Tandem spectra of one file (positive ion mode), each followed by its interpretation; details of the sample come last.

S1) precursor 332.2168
strong (>30%): 185.1638 [C10H21N2O+]
medium (5-30%): 110.0724 120.0738 130.0658 143.0782 157.0956 159.0873 171.0796 [C12H11O+] 175.1027 186.1663 201.1216 [C9H17N2O3+] 213.1622 215.1409 219.1331 [C9H19N2O4+]
Best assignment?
Best ion formula, uncertain: C15H30N3O5+. (p = 0.82). RT = 182 s

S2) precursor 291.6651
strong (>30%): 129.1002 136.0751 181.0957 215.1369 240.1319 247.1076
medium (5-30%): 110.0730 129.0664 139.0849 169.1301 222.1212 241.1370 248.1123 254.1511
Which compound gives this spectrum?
Unassigned. RT = 182 s

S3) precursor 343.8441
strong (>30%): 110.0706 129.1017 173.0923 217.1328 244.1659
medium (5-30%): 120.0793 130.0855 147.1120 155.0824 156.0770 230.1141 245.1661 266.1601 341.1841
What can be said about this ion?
Low-mass fragments fit 110.0706 C5H8N3+. RT = 184 s

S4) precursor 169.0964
strong (>30%): 98.0607 [C5H8NO+ loss of C3H5NO] 169.0962 [C8H13N2O2+ (precursor)]
medium (5-30%): 96.0807 [C6H10N+ loss of C2H3NO2] 97.0829 99.0590 113.1092 124.0771 141.1012 [C7H13N2O+ loss of CO] 152.0687
weak (<5%): 95.0592 [C5H7N2+ loss of C3H6O2] 110.0572 116.9687 139.0857 [C7H11N2O+ loss of CH2O] 167.0811
Identity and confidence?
C8H13N2O2+; most likely C8H12N2O2 as [M+H]+. No structure assigned. A better scan would help confirm this. (p = 0.91). RT = 185 s.
Structure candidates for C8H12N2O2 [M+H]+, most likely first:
- Cyclo(-Ala-Pro), CC1N=C(O)C2CCCN2C1=O (47%)
- 3-methyl-6-propan-2-ylidenepiperazine-2,5-dione, CC(C)=C1NC(=O)C(C)NC1=O (8%)
- CC1C(=O)NC(=O)C2CCCN12 (3%)
- none of these (42%)

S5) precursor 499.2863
strong (>30%): 147.0753 [C5H11N2O3+] 155.0809 [C7H11N2O2+] 244.1275 [C10H18N3O4+] 301.1491 [C12H21N4O5+]
medium (5-30%): 127.0845 129.1024 [C6H13N2O+] 130.0482 171.0754 [C7H11N2O3+] 171.1471 173.0939 199.1426 [C10H19N2O2+] 227.1050 [C15H15O2+] 245.1297 302.1524
Identity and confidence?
C22H39N6O7+; most likely C22H38N6O7 as [M+H]+. No structure assigned. Likely class: Polypeptides. (p = 0.84). RT = 187 s.
Structure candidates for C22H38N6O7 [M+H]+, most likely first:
- CC(C)C(N)C(=O)NC(C(=O)NCC(=O)N1CCCC1C(=O)NC(CCC(N)=O)C(=O)O)C(C)C (in silico) (17%)
- none of these (83%)

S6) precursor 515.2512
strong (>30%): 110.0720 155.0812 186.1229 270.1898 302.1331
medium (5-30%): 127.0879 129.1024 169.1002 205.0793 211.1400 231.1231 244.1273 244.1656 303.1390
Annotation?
Low-mass fragments fit 169.1002 C13H13+, 129.1024 C6H13N2O+. RT = 187 s

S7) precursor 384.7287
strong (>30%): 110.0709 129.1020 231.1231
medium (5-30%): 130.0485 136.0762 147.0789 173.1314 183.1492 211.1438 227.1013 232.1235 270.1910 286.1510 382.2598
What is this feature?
Low-mass fragments fit 173.1314 C13H17+, 136.0762 C8H10NO+. RT = 188 s

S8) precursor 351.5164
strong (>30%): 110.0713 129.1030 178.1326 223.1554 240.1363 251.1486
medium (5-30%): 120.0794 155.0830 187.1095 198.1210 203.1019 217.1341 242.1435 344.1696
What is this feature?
Not annotated. RT = 189 s

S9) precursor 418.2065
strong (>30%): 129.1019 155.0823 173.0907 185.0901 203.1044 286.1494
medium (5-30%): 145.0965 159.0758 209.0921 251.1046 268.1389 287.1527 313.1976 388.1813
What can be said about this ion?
Low-mass fragments fit 159.0758 C6H11N2O3+, 145.0965 C6H13N2O2+. RT = 189 s

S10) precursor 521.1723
strong (>30%): 102.0552 [C4H8NO2+] 148.0584 217.0802 [C8H13N2O5+] 241.0815 [C10H13N2O5+] 245.0743 259.0919 [C10H15N2O6+]
medium (5-30%): 130.0483 144.0637 171.0749 [C7H11N2O3+] 182.0434 [C8H8NO4+] 195.0758 [C9H11N2O3+] 199.0722 [C11H9N3O+•] 260.0983 [C7H18NO9+] 393.2056
Annotation?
C19H29N4O13+; most likely C19H28N4O13 as [M+H]+. No structure assigned. (p = 0.84). RT = 191 s.
Structure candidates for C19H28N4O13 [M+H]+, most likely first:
- NC(CC(=O)O)C(=O)NC(CCC(=O)O)C(=O)NC(CCC(=O)O)C(=O)NC(CCC(=O)O)C(=O)O (in silico) (9%)
- NC(CC(=O)O)C(=O)NC(CCC(=O)O)C(=O)NC(CCC(=O)NC(CCC(=O)O)C(=O)O)C(=O)O (in silico) (3%)
- none of these (88%)

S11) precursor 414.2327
strong (>30%): 147.0754 [C5H11N2O3+] 155.0806 [C7H11N2O2+]
medium (5-30%): 120.0807 [C8H10N+] 127.0859 [C6H11N2O+] 129.1012 [C6H13N2O+] 130.0476 143.1199 156.0811 209.0928 244.1294 [C10H18N3O4+] 260.1622 268.1671 286.1487 [C11H20N5O4+] 414.2314 [C18H32N5O6+ (precursor)]
Annotation?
[M+H]+ of C18H31N5O6; a weak lead is CC(C)CC(NC(=O)CNC(=O)C1CCCN1)C(=O)NC(CCC(N)=O)C(=O)O or something close to it. Likely class: Polypeptides. (p = 0.51). RT = 192 s.
Structure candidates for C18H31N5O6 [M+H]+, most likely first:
- CC(C)CC(NC(=O)CNC(=O)C1CCCN1)C(=O)NC(CCC(N)=O)C(=O)O (19%)
- CCC(C)C(NC(=O)CNC(=O)C1CCCN1)C(=O)NC(CCC(N)=O)C(=O)O (in silico) (5%)
- none of these (76%)

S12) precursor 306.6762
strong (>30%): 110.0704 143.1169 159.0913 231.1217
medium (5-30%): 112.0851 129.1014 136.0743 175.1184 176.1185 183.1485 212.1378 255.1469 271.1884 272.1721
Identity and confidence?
No confident match or formula. RT = 193 s

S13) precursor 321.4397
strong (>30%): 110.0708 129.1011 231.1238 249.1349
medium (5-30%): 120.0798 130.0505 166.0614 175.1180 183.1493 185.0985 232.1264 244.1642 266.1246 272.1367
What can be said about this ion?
Low-mass fragments fit 120.0798 C8H10N+, 110.0708 C5H8N3+. RT = 197 s

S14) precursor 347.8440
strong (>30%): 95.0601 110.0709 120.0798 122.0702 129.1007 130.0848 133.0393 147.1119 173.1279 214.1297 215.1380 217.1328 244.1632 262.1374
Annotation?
Low-mass fragments fit 147.1119 C6H15N2O2+, 122.0702 C6H8N3+, 120.0798 C8H10N+, 95.0601 C5H7N2+. RT = 197 s

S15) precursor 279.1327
strong (>30%): 136.0749 [C8H10NO+]
medium (5-30%): 102.0558 107.0469 110.0714 116.0699 [C5H10NO2+] 119.0483 [C8H7O+] 120.0802 [C8H10N+] 129.1015 [C6H13N2O+] 137.0785 146.0591 [C9H8NO+] 156.0774 233.1250
weak (<5%): 127.0847 155.0798
What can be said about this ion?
[M+H]+ of C14H18N2O4; a weak lead is tyrosyl-proline, NC(Cc1ccc(O)cc1)C(=O)N1CCCC1C(=O)O or something close to it. Likely class: Carboxylic acids and derivatives. (p = 0.67). RT = 199 s.
Structure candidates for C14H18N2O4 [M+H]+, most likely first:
- tyrosyl-proline, NC(Cc1ccc(O)cc1)C(=O)N1CCCC1C(=O)O (49%)
- none of these (51%)

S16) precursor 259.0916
strong (>30%): 110.0714 120.0799 [C8H10N+] 129.1020 [C6H13N2O+] 130.0495 [C5H8NO3+] 136.0753 [C8H10NO+] 148.0596 [C5H10NO4+]
medium (5-30%): 102.0490 119.0471 130.0886 131.0515 168.0630 170.0583 195.0784 197.1018
Best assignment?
Best ion formula, uncertain: C10H15N2O6+. Likely class: Carboxylic acids and derivatives. (p = 0.79). RT = 200 s

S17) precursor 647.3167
strong (>30%): 583.3194 647.3187 [C26H47N8O9S+ (precursor)]
medium (5-30%): 227.1136 [C9H15N4O3+] 229.1542 [C11H21N2O3+] 244.1400 [C9H18N5O3+] 255.1076 272.1349 470.2345 556.2960 566.2925 567.2965 584.3226
weak (<5%): 355.1708 585.3257
What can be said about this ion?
Best ion formula, uncertain: C26H47N8O9S+. (p = 0.87). RT = 203 s

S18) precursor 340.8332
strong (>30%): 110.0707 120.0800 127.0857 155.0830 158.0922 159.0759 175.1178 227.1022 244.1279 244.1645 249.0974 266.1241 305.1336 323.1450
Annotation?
Low-mass fragments fit 120.0800 C8H10N+, 110.0707 C5H8N3+. RT = 203 s

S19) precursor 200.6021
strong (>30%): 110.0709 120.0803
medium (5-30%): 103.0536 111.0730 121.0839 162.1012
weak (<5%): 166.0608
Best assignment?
Not annotated. RT = 205 s

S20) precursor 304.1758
strong (>30%): 217.1325 [C13H17N2O+ loss of C2H5N3O] 245.1275 [C14H17N2O2+ loss of CH5N3]
medium (5-30%): 98.0600 [C5H8NO+] 120.0801 [C8H10N+] 172.1114 [C12H14N+] 175.0857 [C10H11N2O+] 200.1064 [C13H14NO+] 218.1355 246.1310 287.1488 [C15H19N4O2+ loss of NH3] 304.1753 [C15H22N5O2+ (precursor)]
weak (<5%): 244.1441
Which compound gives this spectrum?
[M+H]+ of C15H21N5O2; probably N=C(N)NCCCC1NC(=O)C(Cc2ccccc2)NC1=O or a near isomer. Likely class: Carboxylic acids and derivatives. (p = 0.75). RT = 206 s.
Structure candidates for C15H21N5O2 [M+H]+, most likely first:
- N=C(N)NCCCC1NC(=O)C(Cc2ccccc2)NC1=O (75%)
- none of these (25%)

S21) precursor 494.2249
strong (>30%): 136.0748 [C8H10NO+] 157.0968 [C7H13N2O2+] 171.0761 [C7H11N2O3+] 185.0905 233.1283 [C13H17N2O2+] 234.1068 [C8H16N3O5+] 331.1600 [C13H23N4O6+]
medium (5-30%): 110.0712 [C5H8N3+] 127.0850 129.1021 [C6H13N2O+] 145.0597 [C5H9N2O3+] 242.1119 [C10H16N3O4+] 261.1217 [C14H17N2O3+] 494.2233 [C22H32N5O8+ (precursor)]
What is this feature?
[M+H]+ of C22H31N5O8; a weak lead is CC(NC(=O)CNC(=O)C(CO)NC(=O)C1CCCN1C(=O)C(N)Cc1ccc(O)cc1)C(=O)O or something close to it. (p = 0.68). RT = 207 s.
Structure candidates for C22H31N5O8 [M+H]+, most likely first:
- CC(NC(=O)CNC(=O)C(CO)NC(=O)C1CCCN1C(=O)C(N)Cc1ccc(O)cc1)C(=O)O (68%)
- none of these (32%)

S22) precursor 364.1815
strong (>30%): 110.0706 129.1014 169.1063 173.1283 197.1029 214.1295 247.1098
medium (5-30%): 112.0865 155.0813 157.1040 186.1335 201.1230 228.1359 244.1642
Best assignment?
Low-mass fragments fit 110.0706 C5H8N3+. RT = 212 s

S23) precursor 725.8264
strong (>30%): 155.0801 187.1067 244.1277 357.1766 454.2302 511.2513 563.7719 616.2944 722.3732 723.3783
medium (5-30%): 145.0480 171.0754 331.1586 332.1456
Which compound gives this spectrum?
Neutral losses: C6H10O5 to 563.7719. Low-mass fragments fit 171.0754 C7H11N2O3+. RT = 213 s

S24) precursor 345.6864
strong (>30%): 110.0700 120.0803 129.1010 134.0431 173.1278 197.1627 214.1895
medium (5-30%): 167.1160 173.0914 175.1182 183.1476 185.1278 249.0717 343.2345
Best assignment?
Low-mass fragments fit 120.0803 C8H10N+. RT = 213 s

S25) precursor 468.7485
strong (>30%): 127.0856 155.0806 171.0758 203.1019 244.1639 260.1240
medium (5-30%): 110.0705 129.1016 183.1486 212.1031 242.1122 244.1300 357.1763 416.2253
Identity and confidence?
Low-mass fragments fit 171.0758 C7H11N2O3+, 110.0705 C5H8N3+. RT = 215 s

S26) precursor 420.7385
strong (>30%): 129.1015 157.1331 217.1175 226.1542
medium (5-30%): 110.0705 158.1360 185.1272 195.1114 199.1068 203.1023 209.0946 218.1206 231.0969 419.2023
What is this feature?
Low-mass fragments fit 110.0705 C5H8N3+. RT = 216 s

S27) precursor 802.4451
strong (>30%): 244.1282 [C10H18N3O4+] 504.2449 802.4461 [C38H60N9O10+ (precursor)]
medium (5-30%): 147.0752 [C5H11N2O3+] 233.1271 [C13H17N2O2+] 245.1313 261.1229 [C14H17N2O3+] 299.2068 [C14H27N4O3+] 407.1918 505.2477 559.3224 560.3253
weak (<5%): 396.2564 531.3260
Identity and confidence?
[M+H]+ of C38H59N9O10; a weak lead is CC(NC(=O)C(N)CCCCN)C(=O)NC(C(=O)N1CCCC1C(=O)NC(Cc1ccc(O)cc1)C(=O)N1CCCC1C(=O)NC(CCC(N)=O)C(=O)O)C(C)C or something close to it. Likely class: Carboxylic acids and derivatives. (p = 0.52). RT = 225 s.
Structure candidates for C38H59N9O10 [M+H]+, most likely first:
- CC(NC(=O)C(N)CCCCN)C(=O)NC(C(=O)N1CCCC1C(=O)NC(Cc1ccc(O)cc1)C(=O)N1CCCC1C(=O)NC(CCC(N)=O)C(=O)O)C(C)C (52%)
- CC(N)C(=O)NC(CCCCN)C(=O)NC(C(=O)N1CCCC1C(=O)NC(Cc1ccc(O)cc1)C(=O)N1CCCC1C(=O)NC(CCC(N)=O)C(=O)O)C(C)C (in silico) (4%)
- none of these (44%)

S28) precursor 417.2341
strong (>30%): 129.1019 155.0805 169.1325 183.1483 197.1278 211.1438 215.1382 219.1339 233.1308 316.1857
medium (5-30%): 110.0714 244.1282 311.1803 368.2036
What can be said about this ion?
Unknown. RT = 227 s

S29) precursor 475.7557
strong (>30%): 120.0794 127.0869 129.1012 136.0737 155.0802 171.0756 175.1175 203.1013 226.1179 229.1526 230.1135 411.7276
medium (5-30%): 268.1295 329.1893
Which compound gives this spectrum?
Low-mass fragments fit 171.0756 C7H11N2O3+, 127.0869 C6H11N2O+. RT = 227 s

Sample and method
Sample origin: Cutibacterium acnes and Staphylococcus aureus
Acquired on: maXis
Preparation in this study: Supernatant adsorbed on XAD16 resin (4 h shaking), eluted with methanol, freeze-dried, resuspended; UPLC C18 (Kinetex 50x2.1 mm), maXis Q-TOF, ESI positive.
Study design: Cutibacterium acnes and Staphylococcus aureus were grown alone and together in BHI liquid medium under anaerobic conditions for 3-5 days. Culture supernatants were extracted with XAD16 resin to compare the metabolites of monocultures and cocultures. Medium blanks, solvent blanks and a standard mix were also run.
Sample metadata: setting: anaerobic culture; treatment: coculture; medium: BHI liquid medium; method: C18 reversed phase, ESI positive, maXis Q-TOF; strain: KPA171202 and JE2; material: culture supernatant XAD16 extract
Project: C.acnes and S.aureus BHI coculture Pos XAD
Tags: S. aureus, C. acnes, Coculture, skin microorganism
